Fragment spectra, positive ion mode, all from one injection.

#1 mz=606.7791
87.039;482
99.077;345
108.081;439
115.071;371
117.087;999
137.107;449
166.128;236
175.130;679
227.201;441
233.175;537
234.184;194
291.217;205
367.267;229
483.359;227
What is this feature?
By mass alone: 108.081 C7H10N+. tR 426 s.

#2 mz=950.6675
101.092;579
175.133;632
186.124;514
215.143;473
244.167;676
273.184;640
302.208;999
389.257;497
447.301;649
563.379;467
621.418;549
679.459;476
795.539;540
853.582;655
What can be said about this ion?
No confident match or formula. tR 433 s.

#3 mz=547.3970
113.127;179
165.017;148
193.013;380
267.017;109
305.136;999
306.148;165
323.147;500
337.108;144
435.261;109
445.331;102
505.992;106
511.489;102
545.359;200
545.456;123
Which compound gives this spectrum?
Ion C33H55O6+, likely [M+H]+ of C33H54O6; structure open. Class: Benzene and substituted derivatives. tR 433 s.
Annotated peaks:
- m/z 165.017 C8H5O4+
- m/z 193.013 C9H5O5+
- m/z 305.136 C17H21O5+
- m/z 323.147 C17H23O6+
- m/z 445.331 C28H45O4+
Candidates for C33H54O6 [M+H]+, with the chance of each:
- Tris(2-ethylhexyl)trimellitate, CCCCC(CC)COC(=O)c1ccc(C(=O)OCC(CC)CCCC)c(C(=O)OCC(CC)CCCC)c1 (0.24)
- trioctyl benzene-1,2,4-tricarboxylate, CCCCCCCCOC(=O)c1ccc(C(=O)OCCCCCCCC)c(C(=O)OCCCCCCCC)c1 (0.15)
- other (0.61)

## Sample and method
Organism or sample type: Homo sapiens
MS platform: maXis
Study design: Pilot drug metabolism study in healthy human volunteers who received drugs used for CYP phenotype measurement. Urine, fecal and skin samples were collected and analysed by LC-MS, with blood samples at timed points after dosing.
Clinical group: healthy
Material: skin
Title: DrugMetabolism
Repository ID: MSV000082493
